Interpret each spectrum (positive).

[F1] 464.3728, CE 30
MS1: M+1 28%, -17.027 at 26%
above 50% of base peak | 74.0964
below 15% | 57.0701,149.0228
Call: Best ion formula, uncertain: C28H50NO4+. Estimated probability 0.78. Eluted at 23.8 min.
Peaks:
74.0964 C4H12N+

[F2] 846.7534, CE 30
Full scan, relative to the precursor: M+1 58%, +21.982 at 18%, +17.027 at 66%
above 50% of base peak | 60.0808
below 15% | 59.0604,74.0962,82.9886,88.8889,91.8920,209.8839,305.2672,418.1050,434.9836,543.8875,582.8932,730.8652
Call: Best ion formula, uncertain: C53H100NO6+. A better scan would help confirm this. Estimated probability 0.78. Eluted at 23.8 min.

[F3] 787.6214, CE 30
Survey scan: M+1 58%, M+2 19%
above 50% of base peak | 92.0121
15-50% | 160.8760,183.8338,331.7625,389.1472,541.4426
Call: The ion is C47H88KO6+. This ion alone may not settle the call. Much of the strong signal is not assigned to this ion. Eluted at 24.0 min.

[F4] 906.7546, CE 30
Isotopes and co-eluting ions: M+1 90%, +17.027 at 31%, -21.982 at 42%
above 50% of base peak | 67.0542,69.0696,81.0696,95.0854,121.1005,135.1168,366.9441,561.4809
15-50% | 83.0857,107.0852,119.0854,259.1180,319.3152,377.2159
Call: Best ion formula, uncertain: C58H100NO6+. Estimated probability 0.81. Eluted at 24.0 min.
Peaks:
67.0542 C5H7+
69.0696 C5H9+
81.0696 C6H9+
83.0857 C6H11+
95.0854 C7H11+
107.0852 C8H11+
119.0854 C9H11+
121.1005 C9H13+
135.1168 C10H15+
259.1180 C12H19O6+

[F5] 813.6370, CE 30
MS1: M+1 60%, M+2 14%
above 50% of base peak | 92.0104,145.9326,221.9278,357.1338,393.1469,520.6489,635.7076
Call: Best ion formula, uncertain: C49H90KO6+. This ion alone may not settle the call. Eluted at 23.9 min.

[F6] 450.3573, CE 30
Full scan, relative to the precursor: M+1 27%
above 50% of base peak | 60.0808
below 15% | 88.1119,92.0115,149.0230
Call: The ion is C27H48NO4+. A better scan would help confirm this. Estimated probability 0.91. Eluted at 24.0 min.
Peaks:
60.0808 C3H10N+
149.0230 C8H5O3+

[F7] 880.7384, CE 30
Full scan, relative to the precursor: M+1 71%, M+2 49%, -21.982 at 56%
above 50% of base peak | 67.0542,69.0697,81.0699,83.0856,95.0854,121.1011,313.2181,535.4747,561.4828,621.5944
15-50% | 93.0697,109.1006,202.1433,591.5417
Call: Best ion formula, uncertain: C56H98NO6+. Estimated probability 0.79. Eluted at 23.9 min.
Peaks:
67.0542 C5H7+
69.0697 C5H9+
81.0699 C6H9+
83.0856 C6H11+
93.0697 C7H9+
95.0854 C7H11+
109.1006 C8H13+
121.1011 C9H13+
202.1433 C10H20NO3+
535.4747 C37H61NO+•
621.5944 C44H77O+

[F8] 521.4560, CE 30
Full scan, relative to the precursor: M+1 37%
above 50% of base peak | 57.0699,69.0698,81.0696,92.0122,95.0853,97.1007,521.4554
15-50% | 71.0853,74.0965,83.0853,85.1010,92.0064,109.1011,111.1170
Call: By mass alone: 111.1170 C8H15+, 109.1011 C8H13+, 97.1007 C7H13+, 95.0853 C7H11+, 85.1010 C6H13+, 83.0853 C6H11+, 81.0696 C6H9+, 74.0965 C4H12N+, 71.0853 C5H11+, 69.0698 C5H9+, 57.0699 C4H9+. Eluted at 24.0 min.

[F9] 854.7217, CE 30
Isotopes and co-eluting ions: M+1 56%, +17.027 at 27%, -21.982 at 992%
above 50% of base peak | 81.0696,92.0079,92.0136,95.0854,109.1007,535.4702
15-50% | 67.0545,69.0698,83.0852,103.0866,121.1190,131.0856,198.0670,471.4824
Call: Best ion formula, uncertain: C54H96NO6+. Estimated probability 0.76. Eluted at 23.8 min.
Peaks:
67.0545 C5H7+
69.0698 C5H9+
81.0696 C6H9+
83.0852 C6H11+
95.0854 C7H11+
109.1007 C8H13+
131.0856 C10H11+
198.0670 C13H10O2+•
535.4702 C34H63O4+

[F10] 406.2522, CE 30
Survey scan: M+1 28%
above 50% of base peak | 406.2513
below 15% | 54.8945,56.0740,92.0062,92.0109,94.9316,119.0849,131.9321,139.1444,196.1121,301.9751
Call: The ion is C30H32N+. A better scan would help confirm this. Eluted at 23.8 min.

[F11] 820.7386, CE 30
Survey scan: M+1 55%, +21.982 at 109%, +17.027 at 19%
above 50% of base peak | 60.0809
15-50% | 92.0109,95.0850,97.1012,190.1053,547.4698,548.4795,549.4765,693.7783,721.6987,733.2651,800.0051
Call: Best ion formula, uncertain: C51H98NO6+. Likely class: Glycerolipids. Estimated probability 0.78. Eluted at 24.0 min.
Peaks:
95.0850 C7H11+
97.1012 C7H13+
547.4698 C35H63O4+
548.4795 C35H64O4+•

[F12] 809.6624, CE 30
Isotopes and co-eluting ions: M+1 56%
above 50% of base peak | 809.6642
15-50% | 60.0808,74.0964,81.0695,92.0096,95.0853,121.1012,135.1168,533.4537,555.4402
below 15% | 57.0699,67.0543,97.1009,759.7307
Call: C50H90NaO6+; most likely C50H90O6 as [M+Na]+. No structure assigned. Estimated probability 0.90. Eluted at 23.9 min.
Peaks:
57.0699 C4H9+
67.0543 C5H7+
81.0695 C6H9+
95.0853 C7H11+
97.1009 C7H13+
121.1012 C9H13+
135.1168 C10H15+
555.4402 C36H59O4+
809.6642 C50H90NaO6+ (precursor)

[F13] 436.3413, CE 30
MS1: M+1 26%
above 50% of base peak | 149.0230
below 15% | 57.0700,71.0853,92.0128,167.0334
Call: C26H46NO4+; most likely C26H42O4 as [M+NH4]+. No structure assigned. Estimated probability 0.93. Eluted at 23.9 min.
Peaks:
57.0700 C4H9+
71.0853 C5H11+
149.0230 C8H5O3+
167.0334 C8H7O4+
Ranked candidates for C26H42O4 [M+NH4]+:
Dinonyl phthalate, CCCCCCCCCOC(=O)c1ccccc1C(=O)OCCCCCCCCC 0.11
Octyl decyl phthalate, CCCCCCCCCCOC(=O)c1ccccc1C(=O)OCCCCCCCC 0.05
1-O-heptyl 2-O-undecyl benzene-1,2-dicarboxylate, CCCCCCCCCCCOC(=O)c1ccccc1C(=O)OCCCCCCC 0.04
bis(2-ethylheptyl) benzene-1,2-dicarboxylate, CCCCCC(CC)COC(=O)c1ccccc1C(=O)OCC(CC)CCCCC 0.03
none of these 0.77

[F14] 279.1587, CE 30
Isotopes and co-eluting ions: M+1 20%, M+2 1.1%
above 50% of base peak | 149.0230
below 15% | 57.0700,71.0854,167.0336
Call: Tentatively MEHP, CCCCC(CC)COC(=O)c1ccccc1C(=O)O (C16H22O4, [M+H]+). Likely class: Benzene and substituted derivatives. Estimated probability 0.67. Eluted at 23.8 min.
Peaks:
57.0700 C4H9+
71.0854 C5H11+
149.0230 C8H5O3+
Ranked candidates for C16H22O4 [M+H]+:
MEHP, CCCCC(CC)COC(=O)c1ccccc1C(=O)O 0.67
Octyl hydrogen phthalate, CCCCCCCCOC(=O)c1ccccc1C(=O)O 0.04
none of these 0.29

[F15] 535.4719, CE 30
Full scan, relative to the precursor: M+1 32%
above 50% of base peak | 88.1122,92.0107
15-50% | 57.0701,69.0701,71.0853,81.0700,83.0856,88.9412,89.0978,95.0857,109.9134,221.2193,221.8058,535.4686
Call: C34H63O4+; most likely C34H64O5 as [M+H-H2O]+. No structure assigned. Likely class: Glycerolipids. A better scan would help confirm this. Estimated probability 0.75. Eluted at 23.9 min.
Peaks:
57.0701 C4H9+
69.0701 C5H9+
71.0853 C5H11+
81.0700 C6H9+
83.0856 C6H11+
95.0857 C7H11+
535.4686 C34H63O4+ (precursor)

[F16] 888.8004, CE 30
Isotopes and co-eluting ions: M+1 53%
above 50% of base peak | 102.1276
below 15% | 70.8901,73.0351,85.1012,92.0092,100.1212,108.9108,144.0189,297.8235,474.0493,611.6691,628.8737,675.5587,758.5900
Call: Best ion formula, uncertain: C56H106NO6+. A better scan would help confirm this. Estimated probability 0.85. Eluted at 23.9 min.
Peaks:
85.1012 C6H13+

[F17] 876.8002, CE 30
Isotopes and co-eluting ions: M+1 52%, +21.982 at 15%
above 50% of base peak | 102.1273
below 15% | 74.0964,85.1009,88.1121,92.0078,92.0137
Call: Best ion formula, uncertain: C55H106NO6+. Likely class: Glycerolipids. Estimated probability 0.85. Eluted at 24.0 min.
Peaks:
85.1009 C6H13+

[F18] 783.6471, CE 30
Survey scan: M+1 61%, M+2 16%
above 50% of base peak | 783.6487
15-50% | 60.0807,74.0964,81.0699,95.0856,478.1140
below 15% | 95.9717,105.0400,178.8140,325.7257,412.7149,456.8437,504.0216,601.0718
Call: The ion is C48H88NaO6+. This ion alone may not settle the call. Much of the strong signal is not assigned to this ion. Eluted at 24.0 min.

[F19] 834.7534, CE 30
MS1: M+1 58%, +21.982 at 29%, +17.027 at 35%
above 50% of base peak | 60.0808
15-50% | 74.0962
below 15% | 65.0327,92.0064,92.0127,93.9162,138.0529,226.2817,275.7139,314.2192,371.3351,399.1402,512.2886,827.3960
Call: Best ion formula, uncertain: C52H100NO6+. A better scan would help confirm this. Estimated probability 0.82. Eluted at 24.0 min.

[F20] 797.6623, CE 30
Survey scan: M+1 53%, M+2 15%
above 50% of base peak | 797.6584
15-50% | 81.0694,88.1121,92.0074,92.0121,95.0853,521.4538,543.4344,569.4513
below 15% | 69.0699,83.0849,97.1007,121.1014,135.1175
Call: The ion is C49H90NaO6+. A better scan would help confirm this. Estimated probability 0.97. Eluted at 23.9 min.
Peaks:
69.0699 C5H9+
81.0694 C6H9+
83.0849 C6H11+
95.0853 C7H11+
97.1007 C7H13+
121.1014 C9H13+
569.4513 C35H62NaO4+
797.6584 C49H90NaO6+ (precursor)

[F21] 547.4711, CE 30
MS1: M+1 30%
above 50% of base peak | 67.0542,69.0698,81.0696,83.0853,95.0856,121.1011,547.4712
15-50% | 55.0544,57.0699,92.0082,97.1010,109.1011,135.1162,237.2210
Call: C35H63O4+; most likely C35H64O5 as [M+H-H2O]+. No structure assigned. Estimated probability 0.88. Eluted at 23.8 min.
Peaks:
55.0544 C4H7+
57.0699 C4H9+
67.0542 C5H7+
69.0698 C5H9+
81.0696 C6H9+
83.0853 C6H11+
95.0856 C7H11+
97.1010 C7H13+
109.1011 C8H13+
121.1011 C9H13+
135.1162 C10H15+
237.2210 C16H29O+
547.4712 C35H63O4+ (precursor)

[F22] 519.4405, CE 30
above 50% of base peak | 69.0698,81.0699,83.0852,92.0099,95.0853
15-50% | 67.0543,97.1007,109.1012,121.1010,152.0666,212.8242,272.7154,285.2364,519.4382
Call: Best ion formula, uncertain: C33H59O4+. Estimated probability 0.61. Eluted at 23.8 min.
Peaks:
67.0543 C5H7+
69.0698 C5H9+
81.0699 C6H9+
83.0852 C6H11+
95.0853 C7H11+
97.1007 C7H13+
109.1012 C8H13+
121.1010 C9H13+
519.4382 C33H59O4+ (precursor)

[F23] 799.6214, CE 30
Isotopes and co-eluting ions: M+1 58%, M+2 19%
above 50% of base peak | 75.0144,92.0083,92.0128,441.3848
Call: The ion is C48H88KO6+. This ion alone may not settle the call. Much of the strong signal is not assigned to this ion. Eluted at 23.8 min.

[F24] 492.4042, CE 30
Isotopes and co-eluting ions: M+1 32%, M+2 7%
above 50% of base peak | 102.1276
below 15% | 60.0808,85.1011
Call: Best ion formula, uncertain: C30H54NO4+. Estimated probability 0.81. Eluted at 23.8 min.

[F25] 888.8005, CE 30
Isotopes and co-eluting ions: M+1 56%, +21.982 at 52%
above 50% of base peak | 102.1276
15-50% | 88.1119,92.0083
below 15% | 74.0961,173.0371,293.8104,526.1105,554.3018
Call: Best ion formula, uncertain: C56H106NO6+. Estimated probability 0.87. Eluted at 24.0 min.

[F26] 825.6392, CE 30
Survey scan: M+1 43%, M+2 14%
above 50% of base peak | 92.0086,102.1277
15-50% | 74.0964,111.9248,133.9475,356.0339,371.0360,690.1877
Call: Best ion formula, uncertain: C50H90KO6+. This ion alone may not settle the call. Much of the strong signal is not assigned to this ion. Eluted at 24.0 min.

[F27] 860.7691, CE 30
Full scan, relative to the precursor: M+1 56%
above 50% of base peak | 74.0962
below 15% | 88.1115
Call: Best ion formula, uncertain: C54H102NO6+. Estimated probability 0.86. Eluted at 23.8 min.

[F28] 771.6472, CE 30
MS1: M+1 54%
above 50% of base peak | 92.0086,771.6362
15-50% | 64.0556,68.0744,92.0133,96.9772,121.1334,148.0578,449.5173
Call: Best ion formula, uncertain: C47H88NaO6+. This ion alone may not settle the call. Eluted at 23.9 min.

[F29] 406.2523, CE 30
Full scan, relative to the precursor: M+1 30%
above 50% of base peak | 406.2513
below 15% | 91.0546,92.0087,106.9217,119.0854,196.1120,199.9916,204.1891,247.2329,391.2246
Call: The ion is C30H32N+. A better scan would help confirm this. Eluted at 23.9 min.

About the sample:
Organism: Mus musculus
Mass spectrometer: Thermo Q Exactive Orbitrap
Sample metadata: material: differentiated adipocytes (cultured cells); dose: 100 uM; strain: 3T3-L1; treatment: branched-chain fatty acid mix (iso-FA 16:0, iso-FA 17:0, anteiso-FA 17:0); genotype: wild type; time: 96 h
Project: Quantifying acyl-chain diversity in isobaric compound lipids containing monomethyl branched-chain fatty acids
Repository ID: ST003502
